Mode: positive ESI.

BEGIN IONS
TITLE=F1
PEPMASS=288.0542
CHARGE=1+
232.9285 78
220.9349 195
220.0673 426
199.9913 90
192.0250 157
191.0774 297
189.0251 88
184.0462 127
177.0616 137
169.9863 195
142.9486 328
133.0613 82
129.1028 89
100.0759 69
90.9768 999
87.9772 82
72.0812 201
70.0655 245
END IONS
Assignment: Low-mass fragments fit 100.0759 C5H10NO+, 72.0812 C4H10N+, 70.0655 C4H8N+. No formula scored well. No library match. Elutes at 16 s.

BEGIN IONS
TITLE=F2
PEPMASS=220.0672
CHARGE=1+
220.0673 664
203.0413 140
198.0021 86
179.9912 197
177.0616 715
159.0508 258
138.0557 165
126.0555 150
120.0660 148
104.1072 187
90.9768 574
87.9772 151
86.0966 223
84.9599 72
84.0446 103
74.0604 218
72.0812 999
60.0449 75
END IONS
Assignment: Precursor loses NH3 to 203.0413, HNCO to 177.0616. No formula scored well. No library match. Elutes at 16 s.

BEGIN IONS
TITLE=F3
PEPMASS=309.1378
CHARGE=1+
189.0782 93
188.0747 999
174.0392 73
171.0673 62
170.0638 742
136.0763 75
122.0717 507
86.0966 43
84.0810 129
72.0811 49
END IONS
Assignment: Tentatively Cc1ncc(C[n+]2c(CCO)sc(CCO)c2C)c(N)n1 (C14H21N4O2S, [M]+). Confidence 0.54. Elutes at 20 s.
Ranked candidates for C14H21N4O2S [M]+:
Cc1ncc(C[n+]2c(CCO)sc(CCO)c2C)c(N)n1, p=0.54
Cc1ncc(C[n+]2c(C(C)O)sc(CCO)c2C)c(N)n1, p=0.03
not listed, p=0.43
Peak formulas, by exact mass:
72.0811 C4H10N+
84.0810 C5H10N+
86.0966 C5H12N+
122.0717 C6H8N3+ (C8H13NO2S lost)
136.0763 C8H10NO+ (C6H11N3OS lost)
170.0638 C8H12NOS+ (C6H9N3O lost)
188.0747 C8H14NO2S+ (C6H7N3 lost)

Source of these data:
Source: Mus musculus
Instrument: Q-Exactive
Material: feces
Title: assorted dataset
